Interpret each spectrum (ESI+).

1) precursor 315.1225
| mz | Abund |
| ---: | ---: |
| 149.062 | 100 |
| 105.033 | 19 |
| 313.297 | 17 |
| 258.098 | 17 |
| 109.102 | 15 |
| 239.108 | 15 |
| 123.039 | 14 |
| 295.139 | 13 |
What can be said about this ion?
Fragment formulas: 109.102 C8H13+, 105.033 C7H5O+. Tentatively Diethylene glycol dibenzoate, O=C(OCCOCCOC(=O)c1ccccc1)c1ccccc1 (C18H18O5, [M+H]+). Much of the strong signal is not assigned to this ion. RT = 7.6 min

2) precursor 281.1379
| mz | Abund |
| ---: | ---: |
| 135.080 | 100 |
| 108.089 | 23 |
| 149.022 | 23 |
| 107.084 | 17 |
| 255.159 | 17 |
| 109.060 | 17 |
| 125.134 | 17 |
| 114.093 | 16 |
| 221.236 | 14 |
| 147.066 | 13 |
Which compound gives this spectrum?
Neutral losses: C6H10O4 to 135.080. Peaks explained: 149.022 C8H5O3+, 147.066 C6H11O4+, 135.080 C9H11O+, 107.084 C8H11+. Tentative composition C15H21O5+. Confidence 0.79. RT = 5.2 min

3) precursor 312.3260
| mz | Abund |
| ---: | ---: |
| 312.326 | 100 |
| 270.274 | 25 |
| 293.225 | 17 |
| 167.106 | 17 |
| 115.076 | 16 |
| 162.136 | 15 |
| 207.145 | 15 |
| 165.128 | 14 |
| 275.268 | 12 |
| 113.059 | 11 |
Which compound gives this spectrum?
Tentative composition C20H42NO+. A better scan would help confirm this. RT = 9.0 min

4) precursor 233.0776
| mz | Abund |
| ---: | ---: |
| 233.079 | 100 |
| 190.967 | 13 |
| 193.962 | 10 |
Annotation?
Tentative composition C11H14NaO4+. A better scan would help confirm this. RT = 6.2 min

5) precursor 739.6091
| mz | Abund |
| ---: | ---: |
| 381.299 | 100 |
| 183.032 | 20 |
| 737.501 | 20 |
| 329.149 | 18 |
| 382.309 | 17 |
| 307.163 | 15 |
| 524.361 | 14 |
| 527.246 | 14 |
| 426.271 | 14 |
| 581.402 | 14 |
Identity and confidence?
Ion formula C42H84NaO8+; adduct and structure open. This ion alone may not settle the call. RT = 7.9 min

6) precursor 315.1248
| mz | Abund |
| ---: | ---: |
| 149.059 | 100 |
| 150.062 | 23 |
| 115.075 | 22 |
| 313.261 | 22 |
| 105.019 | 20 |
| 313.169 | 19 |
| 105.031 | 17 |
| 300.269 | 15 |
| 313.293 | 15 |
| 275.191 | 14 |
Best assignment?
Tentative composition C18H19O5+. A better scan would help confirm this. RT = 6.6 min

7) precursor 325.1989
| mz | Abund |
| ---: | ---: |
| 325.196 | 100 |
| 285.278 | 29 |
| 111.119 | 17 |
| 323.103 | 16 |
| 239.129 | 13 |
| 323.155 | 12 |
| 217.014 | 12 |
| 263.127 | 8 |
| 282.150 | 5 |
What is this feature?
Tentative composition C16H30NaO5+. This ion alone may not settle the call. RT = 6.7 min

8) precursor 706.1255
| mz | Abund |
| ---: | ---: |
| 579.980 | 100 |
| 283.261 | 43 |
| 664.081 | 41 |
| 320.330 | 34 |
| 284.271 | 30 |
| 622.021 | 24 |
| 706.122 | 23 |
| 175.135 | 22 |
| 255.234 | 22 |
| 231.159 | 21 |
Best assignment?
Neutral losses: C3H6 to 664.081. No formula scored well. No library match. RT = 9.6 min

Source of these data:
Acquired on: maXis
This injection: run type: blank
Study: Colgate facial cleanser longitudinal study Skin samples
Keywords: Facial cleanser, skin, temporal
